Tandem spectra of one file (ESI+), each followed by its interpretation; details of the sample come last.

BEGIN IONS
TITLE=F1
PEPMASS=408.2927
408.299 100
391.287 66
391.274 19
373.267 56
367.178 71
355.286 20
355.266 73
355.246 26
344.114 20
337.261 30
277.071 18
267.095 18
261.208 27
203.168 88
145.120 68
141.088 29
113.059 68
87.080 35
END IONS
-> No confident formula. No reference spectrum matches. RT 19.8 min.

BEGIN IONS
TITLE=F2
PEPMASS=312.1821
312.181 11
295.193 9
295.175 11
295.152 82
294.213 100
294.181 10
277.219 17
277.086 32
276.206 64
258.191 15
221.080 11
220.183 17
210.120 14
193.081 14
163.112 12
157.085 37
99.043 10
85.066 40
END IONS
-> Neutral losses: HCl to 276.206. Small ions: 85.066 C5H9O+. No confident formula. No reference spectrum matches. RT 18.7 min.

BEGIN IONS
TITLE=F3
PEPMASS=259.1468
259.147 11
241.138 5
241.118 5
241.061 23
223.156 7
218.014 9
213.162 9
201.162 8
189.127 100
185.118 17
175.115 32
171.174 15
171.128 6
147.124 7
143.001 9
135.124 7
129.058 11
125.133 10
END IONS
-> Small ions: 147.124 C5H15N4O+, 125.133 C9H17+. No confident formula. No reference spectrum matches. RT 18.0 min.

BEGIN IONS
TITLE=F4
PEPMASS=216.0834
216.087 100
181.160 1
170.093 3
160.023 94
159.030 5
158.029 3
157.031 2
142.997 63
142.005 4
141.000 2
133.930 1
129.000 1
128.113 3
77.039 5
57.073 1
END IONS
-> Small ions: 77.039 C6H5+. No confident formula. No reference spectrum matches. RT 18.0 min.

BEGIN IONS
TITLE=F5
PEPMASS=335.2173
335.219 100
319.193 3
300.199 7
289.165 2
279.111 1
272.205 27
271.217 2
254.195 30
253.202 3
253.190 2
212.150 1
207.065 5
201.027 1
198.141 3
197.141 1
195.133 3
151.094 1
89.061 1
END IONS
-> Ion formula probably C18H32NaO4+. Another ion of the same compound would help confirm this. RT 20.9 min.

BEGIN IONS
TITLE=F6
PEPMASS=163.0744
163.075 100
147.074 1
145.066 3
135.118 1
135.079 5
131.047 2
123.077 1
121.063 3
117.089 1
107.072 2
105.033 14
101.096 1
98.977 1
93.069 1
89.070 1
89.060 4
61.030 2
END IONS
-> Ion formula probably C10H11O2+. This scan alone may not settle the call. RT 21.6 min.
Peak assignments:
- m/z 163.075 precursor
- m/z 145.066 C10H9O+ (H2O lost)
- m/z 135.079 C9H11O+ (CO lost)
- m/z 121.063 C8H9O+ (C2H2O lost)
- m/z 105.033 C7H5O+ (C3H6O lost)
- m/z 93.069 C7H9+ (C3H2O2 lost)
- m/z 61.030 C2H5O2+

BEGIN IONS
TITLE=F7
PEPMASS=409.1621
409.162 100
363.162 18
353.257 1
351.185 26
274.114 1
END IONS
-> Ion formula C22H26NaO6+; adduct and structure open. Another ion of the same compound would help confirm this. RT 18.5 min.

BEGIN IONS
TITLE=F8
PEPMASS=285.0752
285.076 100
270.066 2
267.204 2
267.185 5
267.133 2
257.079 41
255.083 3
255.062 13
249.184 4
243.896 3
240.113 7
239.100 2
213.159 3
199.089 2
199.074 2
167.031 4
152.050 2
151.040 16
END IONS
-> Ion formula probably C16H13O5+. RT 20.1 min.
Peak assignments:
- m/z 285.076 precursor
- m/z 257.079 C15H13O4+ (CO lost)
- m/z 199.074 C13H11O2+ (C3H2O3 lost)
- m/z 151.040 C8H7O3+

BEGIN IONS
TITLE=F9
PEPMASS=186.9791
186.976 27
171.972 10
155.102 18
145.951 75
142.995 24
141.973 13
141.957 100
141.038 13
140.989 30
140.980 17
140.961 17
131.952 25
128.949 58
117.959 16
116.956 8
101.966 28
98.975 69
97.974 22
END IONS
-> Likely inorganic or metal-containing ion. RT 18.1 min.

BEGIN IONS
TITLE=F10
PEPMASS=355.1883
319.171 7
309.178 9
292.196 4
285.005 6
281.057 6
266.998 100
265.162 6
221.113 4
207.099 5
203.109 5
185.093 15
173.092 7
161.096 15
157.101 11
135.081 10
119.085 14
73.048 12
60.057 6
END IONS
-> Likely siloxane background ion. RT 20.9 min.

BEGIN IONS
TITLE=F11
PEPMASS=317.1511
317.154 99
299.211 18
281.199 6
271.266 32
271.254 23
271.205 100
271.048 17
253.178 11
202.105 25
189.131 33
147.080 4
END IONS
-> Ion formula probably C17H26KO3+. Another ion of the same compound would help confirm this. RT 20.4 min.

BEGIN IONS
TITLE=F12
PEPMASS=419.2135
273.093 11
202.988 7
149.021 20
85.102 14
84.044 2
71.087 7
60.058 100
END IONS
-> Small ions: 85.102 C6H13+, 71.087 C5H11+. No confident formula. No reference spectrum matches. RT 20.2 min.

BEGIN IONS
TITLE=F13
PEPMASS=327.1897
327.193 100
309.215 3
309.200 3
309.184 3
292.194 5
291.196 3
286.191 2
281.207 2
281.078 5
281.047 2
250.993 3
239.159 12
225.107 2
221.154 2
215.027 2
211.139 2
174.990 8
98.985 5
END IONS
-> Ion formula probably C19H28NaO3+. Another ion of the same compound would help confirm this. RT 19.8 min.

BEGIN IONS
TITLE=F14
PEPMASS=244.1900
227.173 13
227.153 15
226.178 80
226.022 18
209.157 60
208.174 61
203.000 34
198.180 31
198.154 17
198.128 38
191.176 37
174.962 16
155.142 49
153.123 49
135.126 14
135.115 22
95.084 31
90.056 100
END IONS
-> Ion C13H26NO3+, likely [M+H]+ of C13H25NO3; structure open. RT 18.6 min.

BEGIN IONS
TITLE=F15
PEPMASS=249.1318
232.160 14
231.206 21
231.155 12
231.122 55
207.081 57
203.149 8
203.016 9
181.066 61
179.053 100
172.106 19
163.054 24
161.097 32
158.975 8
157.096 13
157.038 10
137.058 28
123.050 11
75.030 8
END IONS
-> Neutral losses: H2O to 231.122. No confident formula. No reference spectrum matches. RT 19.6 min.

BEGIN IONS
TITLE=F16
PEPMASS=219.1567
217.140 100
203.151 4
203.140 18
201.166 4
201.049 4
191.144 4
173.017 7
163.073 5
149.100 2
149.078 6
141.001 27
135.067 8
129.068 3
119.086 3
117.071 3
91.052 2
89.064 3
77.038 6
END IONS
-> Ion formula probably C11H23O4+. Possibly formed in the source. RT 18.3 min.

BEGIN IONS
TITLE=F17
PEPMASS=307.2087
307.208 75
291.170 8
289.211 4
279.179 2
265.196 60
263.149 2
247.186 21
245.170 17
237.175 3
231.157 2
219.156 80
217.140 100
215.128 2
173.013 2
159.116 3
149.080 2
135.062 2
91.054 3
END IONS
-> Neutral losses: C2H2O to 265.196, C2H4O2 to 247.186. No confident formula. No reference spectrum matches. RT 20.2 min.

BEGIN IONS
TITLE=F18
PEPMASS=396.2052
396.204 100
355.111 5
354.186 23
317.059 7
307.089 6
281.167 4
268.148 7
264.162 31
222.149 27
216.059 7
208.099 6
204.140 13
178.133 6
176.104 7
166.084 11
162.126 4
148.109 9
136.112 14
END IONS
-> Neutral losses: C5H8O4 to 264.162. Small ions: 136.112 C9H14N+. No confident formula. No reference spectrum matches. RT 20.0 min.

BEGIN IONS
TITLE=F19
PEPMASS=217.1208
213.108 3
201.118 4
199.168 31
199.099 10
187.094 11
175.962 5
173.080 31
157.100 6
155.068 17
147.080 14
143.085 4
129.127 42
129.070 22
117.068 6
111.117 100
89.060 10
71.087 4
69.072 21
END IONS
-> Small ions: 129.070 C10H9+, 111.117 C8H15+, 89.060 C4H9O2+. No confident formula. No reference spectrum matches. RT 20.3 min.

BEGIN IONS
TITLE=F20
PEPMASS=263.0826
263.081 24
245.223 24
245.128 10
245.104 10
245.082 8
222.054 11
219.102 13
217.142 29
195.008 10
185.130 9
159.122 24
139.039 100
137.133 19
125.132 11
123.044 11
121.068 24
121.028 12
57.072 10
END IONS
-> Candidate ion formulas, none certain: C14H16O3P+ (30% of fragment height). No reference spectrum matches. RT 18.9 min.

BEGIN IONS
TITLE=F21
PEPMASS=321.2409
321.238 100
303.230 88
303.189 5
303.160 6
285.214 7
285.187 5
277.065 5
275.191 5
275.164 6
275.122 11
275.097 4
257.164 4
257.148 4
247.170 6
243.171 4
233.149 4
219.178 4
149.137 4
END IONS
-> Neutral losses: H2O to 303.230. Candidate ion formulas, none certain: C20H33O3+ (27% of fragment height). The first would be C20H32O3 as [M+H]+. Assuming C20H33O3+: assigned ions: 303.230 C20H31O2+, 247.170 C16H23O2+. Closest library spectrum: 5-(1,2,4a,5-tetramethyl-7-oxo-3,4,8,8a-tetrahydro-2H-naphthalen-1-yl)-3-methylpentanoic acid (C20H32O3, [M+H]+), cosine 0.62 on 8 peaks; too weak to name it. RT 19.7 min.

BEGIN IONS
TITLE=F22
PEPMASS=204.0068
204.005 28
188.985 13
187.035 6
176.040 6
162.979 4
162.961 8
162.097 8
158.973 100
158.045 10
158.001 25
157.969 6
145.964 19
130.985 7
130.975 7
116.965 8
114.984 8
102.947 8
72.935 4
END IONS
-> Likely inorganic or metal-containing ion. RT 19.5 min.

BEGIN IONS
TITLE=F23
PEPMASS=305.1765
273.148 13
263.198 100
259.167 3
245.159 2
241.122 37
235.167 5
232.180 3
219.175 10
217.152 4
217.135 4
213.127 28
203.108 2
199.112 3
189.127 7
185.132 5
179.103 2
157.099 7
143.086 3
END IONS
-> Ion formula probably C18H25O4+. This scan alone may not settle the call. RT 21.2 min.

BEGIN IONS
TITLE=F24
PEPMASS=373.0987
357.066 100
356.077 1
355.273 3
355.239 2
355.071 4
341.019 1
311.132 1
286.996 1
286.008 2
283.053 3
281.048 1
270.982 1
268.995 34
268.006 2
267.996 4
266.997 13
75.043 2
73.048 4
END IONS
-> Candidate ion formulas, none certain: C13H17N4O9+ (63% of fragment height). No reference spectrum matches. RT 18.1 min.

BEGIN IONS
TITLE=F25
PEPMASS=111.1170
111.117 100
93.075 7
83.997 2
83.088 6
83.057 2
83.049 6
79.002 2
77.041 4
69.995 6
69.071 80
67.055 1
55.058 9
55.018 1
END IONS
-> Ion C8H15+, likely [M+H-H2O]+ of C8H16O; structure open. This scan alone may not settle the call. RT 20.2 min.
Structure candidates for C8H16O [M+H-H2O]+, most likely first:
- 1-Octen-3-ol, C=CC(O)CCCCC (0.18)
- 2-Octen-4-ol, CC=CC(O)CCCC (0.06)
- 3-methylhept-1-en-3-ol, C=CC(C)(O)CCCC (0.03)
- oct-4-en-2-ol, CCCC=CCC(C)O (0.03)
- other (0.70)
Peak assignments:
- m/z 111.117 precursor
- m/z 69.071 C5H9+ (C3H6 lost)

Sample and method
Acquired on: TripleTOF 5600
Study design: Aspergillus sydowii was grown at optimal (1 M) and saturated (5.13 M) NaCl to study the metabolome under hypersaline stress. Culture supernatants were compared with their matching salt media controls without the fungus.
Material: culture medium
Method: TripleTOF 5600+ positive, Phenyl-Hexyl nanoLC
Treatment: 5.13 M NaCl
Run type: medium control
Study: Untargeted Metabolomics of cell-free extracts from Aspergillus sydowii grown under low- and high-salt conditions
Tags: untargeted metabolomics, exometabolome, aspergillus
